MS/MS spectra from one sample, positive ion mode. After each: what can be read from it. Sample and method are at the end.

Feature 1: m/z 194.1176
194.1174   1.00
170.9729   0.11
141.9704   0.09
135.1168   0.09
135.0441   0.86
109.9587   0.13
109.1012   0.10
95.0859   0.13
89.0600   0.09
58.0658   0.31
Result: C11H16NO2+; most likely C11H15NO2 as [M+H]+. No structure assigned. Retention time: 6.6 min.
Peak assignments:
194.1174: C11H16NO2+ precursor
135.1168: C10H15+
135.0441: C8H7O2+
109.1012: C8H13+
95.0859: C7H11+
58.0658: C3H8N+

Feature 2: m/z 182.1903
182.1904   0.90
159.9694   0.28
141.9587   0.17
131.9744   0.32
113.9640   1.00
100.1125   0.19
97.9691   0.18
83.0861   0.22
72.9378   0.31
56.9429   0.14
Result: Best ion formula, uncertain: C12H24N+. Much of the strong signal is not assigned to this ion. Retention time: 6.6 min.

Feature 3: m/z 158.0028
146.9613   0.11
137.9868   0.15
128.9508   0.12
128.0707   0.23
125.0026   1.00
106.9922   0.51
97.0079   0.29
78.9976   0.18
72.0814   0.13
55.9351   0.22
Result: No annotation. Retention time: 6.6 min.

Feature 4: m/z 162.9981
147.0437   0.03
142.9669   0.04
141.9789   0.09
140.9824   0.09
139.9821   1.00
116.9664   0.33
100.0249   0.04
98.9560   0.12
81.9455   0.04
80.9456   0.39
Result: Reads as inorganic or metal-containing ion. Retention time: 6.7 min.

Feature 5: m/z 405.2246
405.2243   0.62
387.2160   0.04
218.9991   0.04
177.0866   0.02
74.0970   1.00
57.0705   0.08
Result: Ion formula C21H34NaO6+; adduct and structure open. A better scan would help confirm this. Much of the strong signal is not assigned to this ion. Retention time: 6.7 min.

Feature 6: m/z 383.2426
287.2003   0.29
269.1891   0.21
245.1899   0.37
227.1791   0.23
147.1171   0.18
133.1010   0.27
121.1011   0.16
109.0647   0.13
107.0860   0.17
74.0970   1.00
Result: C21H35O6+; most likely C21H34O6 as [M+H]+. No structure assigned. Retention time: 6.7 min.
Peak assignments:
287.2003: C19H27O2+
245.1899: C17H25O+
147.1171: C11H15+
109.0647: C7H9O+
107.0860: C8H11+

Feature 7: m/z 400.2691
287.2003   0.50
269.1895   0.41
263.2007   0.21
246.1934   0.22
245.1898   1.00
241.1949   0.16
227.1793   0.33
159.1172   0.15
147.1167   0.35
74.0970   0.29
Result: Best ion formula, uncertain: C21H38NO6+. Retention time: 6.7 min.
Peak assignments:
287.2003: C19H27O2+
269.1895: C19H25O+
263.2007: C17H27O2+
241.1949: C18H25+
159.1172: C12H15+
147.1167: C11H15+

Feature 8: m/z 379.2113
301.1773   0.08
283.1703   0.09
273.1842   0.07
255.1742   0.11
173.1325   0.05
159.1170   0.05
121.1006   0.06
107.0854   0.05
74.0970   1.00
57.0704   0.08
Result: C21H31O6+; most likely C21H30O6 as [M+H]+. No structure assigned. Much of the strong signal is not assigned to this ion. Retention time: 6.7 min.

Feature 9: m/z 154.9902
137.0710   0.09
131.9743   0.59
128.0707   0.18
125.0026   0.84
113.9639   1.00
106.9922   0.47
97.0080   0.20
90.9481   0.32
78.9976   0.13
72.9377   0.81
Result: Reads as iron adduct ion (FeC4H7N2O+). Retention time: 6.7 min.

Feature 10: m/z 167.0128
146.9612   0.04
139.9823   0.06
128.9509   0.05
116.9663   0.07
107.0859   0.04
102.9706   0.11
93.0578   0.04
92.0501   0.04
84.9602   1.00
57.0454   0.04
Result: Reads as inorganic or metal-containing ion. A better scan would help confirm this. Retention time: 6.7 min.

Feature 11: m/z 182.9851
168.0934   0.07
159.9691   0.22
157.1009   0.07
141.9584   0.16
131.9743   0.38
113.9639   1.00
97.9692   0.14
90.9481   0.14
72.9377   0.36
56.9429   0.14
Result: Reads as inorganic or metal-containing ion. Retention time: 6.7 min.

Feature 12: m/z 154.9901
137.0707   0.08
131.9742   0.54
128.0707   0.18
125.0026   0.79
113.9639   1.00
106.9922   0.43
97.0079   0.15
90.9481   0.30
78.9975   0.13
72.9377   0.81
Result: Reads as iron adduct ion (FeC4H7N2O+). Retention time: 6.8 min.

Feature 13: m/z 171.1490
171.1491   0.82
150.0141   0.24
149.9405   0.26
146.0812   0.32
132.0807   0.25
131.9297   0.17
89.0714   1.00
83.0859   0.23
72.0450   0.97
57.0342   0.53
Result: C9H19N2O+; most likely C9H18N2O as [M+H]+. No structure assigned. Retention time: 6.8 min.
Peak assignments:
171.1491: C9H19N2O+ precursor
89.0714: C3H9N2O+
83.0859: C6H11+
72.0450: C3H6NO+
57.0342: C3H5O+

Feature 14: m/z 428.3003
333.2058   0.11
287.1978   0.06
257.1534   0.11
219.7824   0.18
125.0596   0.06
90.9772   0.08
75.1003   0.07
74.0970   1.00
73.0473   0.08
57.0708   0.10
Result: Best ion formula, uncertain: C23H42NO6+. Retention time: 6.8 min.
Peak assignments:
333.2058: C20H29O4+
125.0596: C7H9O2+
74.0970: C4H12N+
57.0708: C4H9+

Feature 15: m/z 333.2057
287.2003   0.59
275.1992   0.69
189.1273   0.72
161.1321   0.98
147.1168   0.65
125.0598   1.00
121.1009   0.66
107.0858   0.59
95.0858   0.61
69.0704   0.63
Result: Precursor loses CH2O2 to 287.2003. Small ions: 147.1168 C11H15+, 125.0598 C7H9O2+, 107.0858 C8H11+, 95.0858 C7H11+, 69.0704 C5H9+. Retention time: 6.8 min.

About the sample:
Source given for the study: environmental samples
Instrument: Q Exactive HF
Preparation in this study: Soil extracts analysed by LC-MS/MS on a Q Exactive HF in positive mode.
Sample: method: positive mode LC-MS/MS, Q Exactive HF; setting: forest; material: forest soil
Project: Tuebingen Forest Soil Meta-Metabolome
